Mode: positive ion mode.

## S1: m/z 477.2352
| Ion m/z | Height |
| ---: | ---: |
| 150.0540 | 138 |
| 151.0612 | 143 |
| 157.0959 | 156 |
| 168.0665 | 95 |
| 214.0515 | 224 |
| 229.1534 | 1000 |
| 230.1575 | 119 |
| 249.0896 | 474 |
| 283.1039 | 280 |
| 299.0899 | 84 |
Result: Ion C20H37N4O7S+, likely [M+H]+ of C20H36N4O7S; structure open. Retention time: 1.6 min.
Fragment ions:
- 299.0899 C9H19N2O7S+
- 229.1534 C11H21N2O3+
- 214.0515 C9H12NO3S+
- 157.0959 C7H13N2O2+
- 151.0612 C6H7N4O+
- 150.0540 C8H8NO2+

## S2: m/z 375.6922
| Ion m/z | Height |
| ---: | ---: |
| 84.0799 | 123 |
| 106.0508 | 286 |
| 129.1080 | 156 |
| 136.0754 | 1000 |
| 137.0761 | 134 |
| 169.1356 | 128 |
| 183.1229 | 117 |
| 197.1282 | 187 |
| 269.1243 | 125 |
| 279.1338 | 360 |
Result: Small ions: 84.0799 C5H10N+. No formula scored well. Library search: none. Retention time: 1.8 min.

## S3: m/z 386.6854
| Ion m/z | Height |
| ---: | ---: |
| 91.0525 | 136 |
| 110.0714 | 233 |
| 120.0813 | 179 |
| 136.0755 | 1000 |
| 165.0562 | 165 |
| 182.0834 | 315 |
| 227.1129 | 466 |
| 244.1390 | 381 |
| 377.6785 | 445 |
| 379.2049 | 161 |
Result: Small ions: 120.0813 C8H10N+. No formula scored well. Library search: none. Retention time: 1.9 min.

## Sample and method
Organism listed for the study: Homo sapiens
Mass spectrometer: maXis
Extract: SPE, 100% methanol elution
Material: culture supernatant
Method: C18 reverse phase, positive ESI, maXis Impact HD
Strain: Streptococcus salivarius SK126
Medium: tryptic soy broth
Setting: aerobic
Dataset: HMP cultures full set
